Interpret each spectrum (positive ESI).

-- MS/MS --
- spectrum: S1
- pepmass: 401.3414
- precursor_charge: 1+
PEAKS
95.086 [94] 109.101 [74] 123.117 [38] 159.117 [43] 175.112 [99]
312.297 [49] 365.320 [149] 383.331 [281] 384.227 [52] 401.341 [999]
Losses from the precursor: H2O to 383.331, 2 H2O to 365.320. Ion C27H45O2+, likely [M+H]+ of C27H44O2; structure open. It comes off at 41.3 min.
Ranked candidates for C27H44O2 [M+H]+: CC(C)CCCC(C)C1CCC2C3CC(O)C4=CC(=O)CCC4(C)C3CCC12C, p=15%; CC(C)CCCC(C)C1CCC2C3CCC45OC4C(=O)CCC5(C)C3CCC12C, p=8%; CC(C)CCCC(C)C1CCC2C3C(O)CC4=CCC(=O)CC4(C)C3CCC12C, p=7%; something else, p=70%

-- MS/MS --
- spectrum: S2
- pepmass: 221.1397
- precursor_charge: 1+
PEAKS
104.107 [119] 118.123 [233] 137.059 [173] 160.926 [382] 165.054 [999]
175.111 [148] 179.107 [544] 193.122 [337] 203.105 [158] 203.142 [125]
Fragments with one fitting formula: 118.123 C6H16NO+, 104.107 C5H14NO+. It comes off at 41.2 min.

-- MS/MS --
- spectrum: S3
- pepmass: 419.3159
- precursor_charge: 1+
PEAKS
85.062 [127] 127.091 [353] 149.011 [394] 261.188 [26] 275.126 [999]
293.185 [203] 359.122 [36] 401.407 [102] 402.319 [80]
The ion is C26H43O4+. This scan alone may not settle the call. Some main peaks are unassigned, so the spectrum may be mixed. It comes off at 42.2 min.

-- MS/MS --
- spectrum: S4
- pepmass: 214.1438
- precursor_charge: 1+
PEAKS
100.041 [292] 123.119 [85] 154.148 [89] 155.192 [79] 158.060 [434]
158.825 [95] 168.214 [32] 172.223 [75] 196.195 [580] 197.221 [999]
The ion is C11H20NO3+. This scan alone may not settle the call. Some main peaks are unassigned, so the spectrum may be mixed. It comes off at 41.3 min.

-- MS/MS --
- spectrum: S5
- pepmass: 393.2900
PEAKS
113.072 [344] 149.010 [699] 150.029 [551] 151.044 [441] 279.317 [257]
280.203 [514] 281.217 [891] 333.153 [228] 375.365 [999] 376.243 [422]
Fragments with one fitting formula: 113.072 C5H9N2O+. It comes off at 41.6 min.

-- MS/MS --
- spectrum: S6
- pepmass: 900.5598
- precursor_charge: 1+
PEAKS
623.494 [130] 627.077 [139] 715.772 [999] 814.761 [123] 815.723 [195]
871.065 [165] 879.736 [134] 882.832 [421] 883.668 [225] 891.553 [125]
Best ion formula, uncertain: C47H83NO13P+. Some main peaks are unassigned, so the spectrum may be mixed. It comes off at 41.7 min.

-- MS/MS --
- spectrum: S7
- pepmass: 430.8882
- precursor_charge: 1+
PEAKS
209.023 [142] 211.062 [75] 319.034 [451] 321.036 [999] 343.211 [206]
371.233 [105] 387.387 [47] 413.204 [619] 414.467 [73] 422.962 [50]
Likely inorganic or metal-containing ion. This scan alone may not settle the call. It comes off at 41.3 min.

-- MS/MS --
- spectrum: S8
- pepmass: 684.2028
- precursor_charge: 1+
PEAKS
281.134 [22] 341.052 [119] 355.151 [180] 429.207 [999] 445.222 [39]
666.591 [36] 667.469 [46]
Likely siloxane background ion. This scan alone may not settle the call. It comes off at 41.9 min.

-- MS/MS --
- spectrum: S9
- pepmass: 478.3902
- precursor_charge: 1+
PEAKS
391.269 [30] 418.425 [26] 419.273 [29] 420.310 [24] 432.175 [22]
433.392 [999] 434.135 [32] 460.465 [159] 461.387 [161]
Candidate ion formulas, none certain: C29H52NO4+ 0.13. It comes off at 41.8 min.

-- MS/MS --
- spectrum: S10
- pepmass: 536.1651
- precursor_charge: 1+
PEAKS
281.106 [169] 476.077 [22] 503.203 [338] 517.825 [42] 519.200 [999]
Likely siloxane background ion. This scan alone may not settle the call. It comes off at 41.7 min.

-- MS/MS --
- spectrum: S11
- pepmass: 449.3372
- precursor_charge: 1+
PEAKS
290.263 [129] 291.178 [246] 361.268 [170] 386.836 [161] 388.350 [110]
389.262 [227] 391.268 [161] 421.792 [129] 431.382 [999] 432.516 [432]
Best ion formula, uncertain: C26H45N2O4+. This scan alone may not settle the call. Some main peaks are unassigned, so the spectrum may be mixed. It comes off at 42.2 min.

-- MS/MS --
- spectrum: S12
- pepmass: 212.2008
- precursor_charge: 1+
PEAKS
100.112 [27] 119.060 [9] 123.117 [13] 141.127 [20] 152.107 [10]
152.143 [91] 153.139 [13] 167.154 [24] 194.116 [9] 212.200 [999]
Ion C13H26NO+, likely [M+H]+ of C13H25NO; structure open. It comes off at 42.0 min.

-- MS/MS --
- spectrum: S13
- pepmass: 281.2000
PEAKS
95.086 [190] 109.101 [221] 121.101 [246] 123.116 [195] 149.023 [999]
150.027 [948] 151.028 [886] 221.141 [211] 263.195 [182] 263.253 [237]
Fragments with one fitting formula: 123.116 C9H15+, 121.101 C9H13+, 109.101 C8H13+, 95.086 C7H11+. It comes off at 41.3 min.

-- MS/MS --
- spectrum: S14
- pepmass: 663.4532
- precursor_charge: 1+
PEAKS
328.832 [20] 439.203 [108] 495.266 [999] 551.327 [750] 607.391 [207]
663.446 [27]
Losses from the precursor: C4H8 to 607.391. [M+H]+ of C42H63O4P, probably Tris(2,4-di-tert-butylphenyl)phosphate, CC(C)(C)c1ccc(OP(=O)(Oc2ccc(C(C)(C)C)cc2C(C)(C)C)Oc2ccc(C(C)(C)C)cc2C(C)(C)C)c(C(C)(C)C)c1. It comes off at 41.3 min.
Ranked candidates for C42H63O4P [M+H]+: Tris(2,4-di-tert-butylphenyl)phosphate, CC(C)(C)c1ccc(OP(=O)(Oc2ccc(C(C)(C)C)cc2C(C)(C)C)Oc2ccc(C(C)(C)C)cc2C(C)(C)C)c(C(C)(C)C)c1, p=80%; tris(3,5-ditert-butylphenyl) phosphate, CC(C)(C)c1cc(OP(=O)(Oc2cc(C(C)(C)C)cc(C(C)(C)C)c2)Oc2cc(C(C)(C)C)cc(C(C)(C)C)c2)cc(C(C)(C)C)c1, p=4%; something else, p=16%

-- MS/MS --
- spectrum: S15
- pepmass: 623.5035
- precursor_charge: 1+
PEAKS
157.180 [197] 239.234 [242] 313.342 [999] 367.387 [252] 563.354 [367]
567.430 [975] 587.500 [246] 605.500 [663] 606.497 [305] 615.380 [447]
The ion is C41H67O4+. This scan alone may not settle the call. It comes off at 41.8 min.

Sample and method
Organism: Mus musculus; MERS coronavirus
Instrument: LTQ Orbitrap Velos
Run details: material: lung; time: day 7; method: lipidomics LC-MS/MS positive mode, LTQ Orbitrap Velos, HSS T3; dose: 5x10^4 pfu; strain: C57BL/6J-hDPP4; treatment: icMERS-CoV MA1 infection, 5x10^4 pfu
Title: Mouse lung lipidome response to an icMERS coronavirus MM001
